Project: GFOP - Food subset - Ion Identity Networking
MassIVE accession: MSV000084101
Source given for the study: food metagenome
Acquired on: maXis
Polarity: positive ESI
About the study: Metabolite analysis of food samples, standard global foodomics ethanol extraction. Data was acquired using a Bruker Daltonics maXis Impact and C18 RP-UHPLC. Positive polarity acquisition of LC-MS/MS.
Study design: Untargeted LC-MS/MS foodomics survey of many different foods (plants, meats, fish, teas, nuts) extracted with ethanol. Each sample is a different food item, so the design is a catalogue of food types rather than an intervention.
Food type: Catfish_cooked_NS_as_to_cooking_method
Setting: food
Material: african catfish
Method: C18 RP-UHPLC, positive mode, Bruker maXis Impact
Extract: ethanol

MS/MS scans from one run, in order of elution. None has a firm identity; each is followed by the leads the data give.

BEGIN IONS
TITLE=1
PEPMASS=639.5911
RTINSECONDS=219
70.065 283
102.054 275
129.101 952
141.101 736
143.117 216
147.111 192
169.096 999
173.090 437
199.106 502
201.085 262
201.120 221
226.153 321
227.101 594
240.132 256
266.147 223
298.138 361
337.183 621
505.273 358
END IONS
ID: By mass alone: 102.054 C4H8NO2+, 70.065 C4H8N+. Commonly read as 70.065 (proline immonium), though other structures fit. No confident formula. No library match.

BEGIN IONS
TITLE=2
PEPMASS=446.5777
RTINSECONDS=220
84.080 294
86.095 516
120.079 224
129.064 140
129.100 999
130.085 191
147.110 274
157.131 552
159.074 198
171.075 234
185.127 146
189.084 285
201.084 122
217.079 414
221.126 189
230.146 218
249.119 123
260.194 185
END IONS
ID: By mass alone: 86.095 C5H12N+, 84.080 C5H10N+. Commonly read as 86.095 (leucine or isoleucine immonium), 84.080 (lysine or pipecolate immonium), though other structures fit. No confident formula. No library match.

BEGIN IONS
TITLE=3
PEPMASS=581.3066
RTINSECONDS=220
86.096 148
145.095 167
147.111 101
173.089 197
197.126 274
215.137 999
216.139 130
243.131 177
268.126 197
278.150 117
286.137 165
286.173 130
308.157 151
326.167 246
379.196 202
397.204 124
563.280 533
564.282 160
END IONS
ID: By mass alone: 86.096 C5H12N+. No confident formula. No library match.

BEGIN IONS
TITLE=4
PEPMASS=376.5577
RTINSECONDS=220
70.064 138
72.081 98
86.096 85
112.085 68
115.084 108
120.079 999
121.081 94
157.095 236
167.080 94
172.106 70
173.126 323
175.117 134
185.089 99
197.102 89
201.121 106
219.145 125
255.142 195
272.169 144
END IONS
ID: By mass alone: 86.096 C5H12N+, 72.081 C4H10N+, 70.064 C4H8N+. No confident formula. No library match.

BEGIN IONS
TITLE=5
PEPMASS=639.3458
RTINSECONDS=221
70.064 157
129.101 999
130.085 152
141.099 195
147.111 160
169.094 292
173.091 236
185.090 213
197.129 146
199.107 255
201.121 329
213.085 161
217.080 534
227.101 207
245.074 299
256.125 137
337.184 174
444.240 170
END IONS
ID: By mass alone: 173.091 C7H13N2O3+, 147.111 C6H15N2O2+, 70.064 C4H8N+. Commonly read as 70.064 (proline immonium), though other structures fit. No confident formula. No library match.

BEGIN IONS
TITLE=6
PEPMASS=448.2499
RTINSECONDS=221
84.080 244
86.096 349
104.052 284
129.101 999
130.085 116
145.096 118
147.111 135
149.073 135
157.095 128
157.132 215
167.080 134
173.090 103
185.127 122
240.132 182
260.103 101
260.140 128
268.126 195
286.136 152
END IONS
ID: By mass alone: 145.096 C6H13N2O2+, 86.096 C5H12N+, 84.080 C5H10N+. Commonly read as 86.096 (leucine or isoleucine immonium), 84.080 (lysine or pipecolate immonium), though other structures fit. No confident formula. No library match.

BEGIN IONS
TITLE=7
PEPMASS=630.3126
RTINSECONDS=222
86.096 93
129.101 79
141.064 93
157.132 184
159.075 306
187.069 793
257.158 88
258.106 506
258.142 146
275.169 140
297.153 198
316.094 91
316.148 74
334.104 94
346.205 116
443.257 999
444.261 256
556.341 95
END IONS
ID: By mass alone: 86.096 C5H12N+. No confident formula. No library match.

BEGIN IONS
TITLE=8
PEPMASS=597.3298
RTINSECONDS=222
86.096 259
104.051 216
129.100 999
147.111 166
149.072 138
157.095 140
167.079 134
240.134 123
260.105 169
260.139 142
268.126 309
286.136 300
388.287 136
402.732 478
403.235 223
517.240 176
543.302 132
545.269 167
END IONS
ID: By mass alone: 86.096 C5H12N+. Commonly read as 86.096 (leucine or isoleucine immonium), though other structures fit. No confident formula. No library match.

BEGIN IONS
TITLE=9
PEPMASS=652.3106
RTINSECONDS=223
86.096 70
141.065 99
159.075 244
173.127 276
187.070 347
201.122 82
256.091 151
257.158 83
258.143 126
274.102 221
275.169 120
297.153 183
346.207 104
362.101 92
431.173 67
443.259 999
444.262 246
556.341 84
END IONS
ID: By mass alone: 159.075 C6H11N2O3+, 141.065 C6H9N2O2+, 86.096 C5H12N+. No confident formula. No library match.

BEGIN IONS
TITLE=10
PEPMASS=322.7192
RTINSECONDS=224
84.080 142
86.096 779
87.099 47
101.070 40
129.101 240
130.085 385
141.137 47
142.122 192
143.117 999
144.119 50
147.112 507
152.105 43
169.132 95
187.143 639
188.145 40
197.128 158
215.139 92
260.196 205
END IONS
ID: By mass alone: 86.096 C5H12N+, 84.080 C5H10N+. Commonly read as 86.096 (leucine or isoleucine immonium), though other structures fit. No confident formula. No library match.

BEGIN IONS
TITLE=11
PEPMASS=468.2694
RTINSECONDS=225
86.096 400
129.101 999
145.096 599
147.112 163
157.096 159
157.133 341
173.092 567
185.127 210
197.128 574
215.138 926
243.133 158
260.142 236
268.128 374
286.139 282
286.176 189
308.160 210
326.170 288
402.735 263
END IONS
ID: By mass alone: 147.112 C6H15N2O2+, 145.096 C6H13N2O2+, 86.096 C5H12N+. Commonly read as 86.096 (leucine or isoleucine immonium), though other structures fit. Candidate ion formulas, none certain: C23H38N3O7+, score 0.14. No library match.

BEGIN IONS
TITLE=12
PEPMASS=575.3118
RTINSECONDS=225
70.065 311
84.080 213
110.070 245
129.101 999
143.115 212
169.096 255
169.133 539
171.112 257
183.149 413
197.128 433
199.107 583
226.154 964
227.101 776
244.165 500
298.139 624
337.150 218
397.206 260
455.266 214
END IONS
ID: By mass alone: 110.070 C5H8N3+, 84.080 C5H10N+, 70.065 C4H8N+. Commonly read as 110.070 (histidine immonium), 84.080 (lysine or pipecolate immonium), 70.065 (proline immonium), though other structures fit. No confident formula. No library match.

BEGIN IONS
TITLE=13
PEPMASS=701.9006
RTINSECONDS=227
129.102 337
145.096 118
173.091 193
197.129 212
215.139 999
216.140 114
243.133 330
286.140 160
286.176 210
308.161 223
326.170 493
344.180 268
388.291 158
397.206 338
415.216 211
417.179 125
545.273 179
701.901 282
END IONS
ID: By mass alone: 173.091 C7H13N2O3+, 145.096 C6H13N2O2+. No confident formula. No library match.

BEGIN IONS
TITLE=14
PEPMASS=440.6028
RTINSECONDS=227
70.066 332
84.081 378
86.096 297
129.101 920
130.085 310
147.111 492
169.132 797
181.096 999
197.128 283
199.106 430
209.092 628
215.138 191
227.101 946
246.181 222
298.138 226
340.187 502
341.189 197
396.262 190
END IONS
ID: By mass alone: 147.111 C6H15N2O2+, 86.096 C5H12N+, 84.081 C5H10N+, 70.066 C4H8N+. Commonly read as 86.096 (leucine or isoleucine immonium), 84.081 (lysine or pipecolate immonium), 70.066 (proline immonium), though other structures fit. No confident formula. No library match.

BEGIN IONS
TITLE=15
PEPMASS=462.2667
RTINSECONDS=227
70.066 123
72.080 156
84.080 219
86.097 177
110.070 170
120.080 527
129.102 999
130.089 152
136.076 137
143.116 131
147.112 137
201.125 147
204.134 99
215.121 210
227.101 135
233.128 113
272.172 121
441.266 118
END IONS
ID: By mass alone: 147.112 C6H15N2O2+, 136.076 C8H10NO+, 86.097 C5H12N+, 84.080 C5H10N+, 72.080 C4H10N+. Commonly read as 86.097 (leucine or isoleucine immonium), 84.080 (lysine or pipecolate immonium), though other structures fit. No confident formula. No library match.

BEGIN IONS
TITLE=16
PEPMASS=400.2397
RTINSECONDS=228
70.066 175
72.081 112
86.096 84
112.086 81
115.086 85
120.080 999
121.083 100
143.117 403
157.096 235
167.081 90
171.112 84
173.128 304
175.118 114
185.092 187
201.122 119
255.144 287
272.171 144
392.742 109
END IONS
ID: By mass alone: 115.086 C5H11N2O+, 86.096 C5H12N+, 72.081 C4H10N+, 70.066 C4H8N+. Commonly read as 70.066 (proline immonium), though other structures fit. No confident formula. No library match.

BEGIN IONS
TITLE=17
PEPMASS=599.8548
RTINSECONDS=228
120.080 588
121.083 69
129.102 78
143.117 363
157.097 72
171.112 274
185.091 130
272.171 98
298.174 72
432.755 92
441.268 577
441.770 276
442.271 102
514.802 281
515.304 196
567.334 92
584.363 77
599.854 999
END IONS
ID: No confident formula. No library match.

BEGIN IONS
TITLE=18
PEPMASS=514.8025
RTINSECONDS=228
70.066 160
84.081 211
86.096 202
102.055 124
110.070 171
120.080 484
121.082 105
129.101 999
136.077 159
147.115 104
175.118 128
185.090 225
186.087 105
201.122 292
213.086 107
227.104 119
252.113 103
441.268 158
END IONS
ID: By mass alone: 110.070 C5H8N3+, 102.055 C4H8NO2+, 86.096 C5H12N+, 84.081 C5H10N+. Commonly read as 110.070 (histidine immonium), 86.096 (leucine or isoleucine immonium), 84.081 (lysine or pipecolate immonium), though other structures fit. No confident formula. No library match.

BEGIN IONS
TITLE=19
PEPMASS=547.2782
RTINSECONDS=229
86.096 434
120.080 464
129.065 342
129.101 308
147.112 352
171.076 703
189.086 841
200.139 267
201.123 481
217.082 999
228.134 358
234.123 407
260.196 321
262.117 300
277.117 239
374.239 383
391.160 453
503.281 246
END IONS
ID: By mass alone: 129.065 C5H9N2O2+, 86.096 C5H12N+. Commonly read as 86.096 (leucine or isoleucine immonium), though other structures fit. Candidate ion formulas, none certain: C32H39N2O6+, score 0.14. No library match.

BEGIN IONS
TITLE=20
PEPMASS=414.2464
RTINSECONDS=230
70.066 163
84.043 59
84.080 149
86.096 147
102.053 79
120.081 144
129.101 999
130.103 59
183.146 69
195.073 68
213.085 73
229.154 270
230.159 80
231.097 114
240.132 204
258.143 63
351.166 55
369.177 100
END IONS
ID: By mass alone: 86.096 C5H12N+, 84.080 C5H10N+, 84.043 C4H6NO+. No confident formula. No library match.

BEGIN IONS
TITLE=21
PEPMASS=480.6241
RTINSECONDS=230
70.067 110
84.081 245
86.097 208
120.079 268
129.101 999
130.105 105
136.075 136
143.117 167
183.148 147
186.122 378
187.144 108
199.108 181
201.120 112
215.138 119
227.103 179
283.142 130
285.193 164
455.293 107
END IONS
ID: By mass alone: 86.097 C5H12N+, 84.081 C5H10N+. Commonly read as 86.097 (leucine or isoleucine immonium), 84.081 (lysine or pipecolate immonium), though other structures fit. No confident formula. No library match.

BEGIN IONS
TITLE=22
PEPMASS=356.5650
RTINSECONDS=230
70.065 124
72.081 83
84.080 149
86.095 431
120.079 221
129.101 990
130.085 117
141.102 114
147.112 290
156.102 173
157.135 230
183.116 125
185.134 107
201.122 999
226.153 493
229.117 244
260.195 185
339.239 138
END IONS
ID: By mass alone: 156.102 C8H14NO2+, 147.112 C6H15N2O2+, 141.102 C7H13N2O+, 86.095 C5H12N+, 84.080 C5H10N+, 72.081 C4H10N+, 70.065 C4H8N+. Commonly read as 86.095 (leucine or isoleucine immonium), though other structures fit. No confident formula. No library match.

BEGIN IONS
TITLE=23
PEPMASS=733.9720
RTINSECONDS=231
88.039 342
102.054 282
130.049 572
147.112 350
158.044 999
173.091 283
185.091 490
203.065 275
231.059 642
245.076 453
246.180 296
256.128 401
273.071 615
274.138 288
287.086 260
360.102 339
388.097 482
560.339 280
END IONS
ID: By mass alone: 173.091 C7H13N2O3+, 147.112 C6H15N2O2+, 130.049 C5H8NO3+, 102.054 C4H8NO2+, 88.039 C3H6NO2+. No confident formula. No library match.

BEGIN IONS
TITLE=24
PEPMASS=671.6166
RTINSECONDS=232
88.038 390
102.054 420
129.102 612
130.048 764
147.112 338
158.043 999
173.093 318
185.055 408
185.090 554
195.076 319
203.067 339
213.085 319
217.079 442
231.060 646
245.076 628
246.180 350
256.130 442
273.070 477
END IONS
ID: By mass alone: 147.112 C6H15N2O2+, 130.048 C5H8NO3+, 102.054 C4H8NO2+, 88.038 C3H6NO2+. No confident formula. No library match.

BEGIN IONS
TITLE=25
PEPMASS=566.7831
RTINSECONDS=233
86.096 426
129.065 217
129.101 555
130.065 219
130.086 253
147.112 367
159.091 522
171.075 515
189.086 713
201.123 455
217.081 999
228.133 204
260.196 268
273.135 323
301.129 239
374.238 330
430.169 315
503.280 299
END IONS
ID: By mass alone: 171.075 C7H11N2O3+, 159.091 C10H11N2+, 147.112 C6H15N2O2+, 130.086 C6H12NO2+, 130.065 C9H8N+, 129.065 C5H9N2O2+, 86.096 C5H12N+. Commonly read as 159.091 (tryptophan immonium), 130.065 (indole methylene), 86.096 (leucine or isoleucine immonium), though other structures fit. No confident formula. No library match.
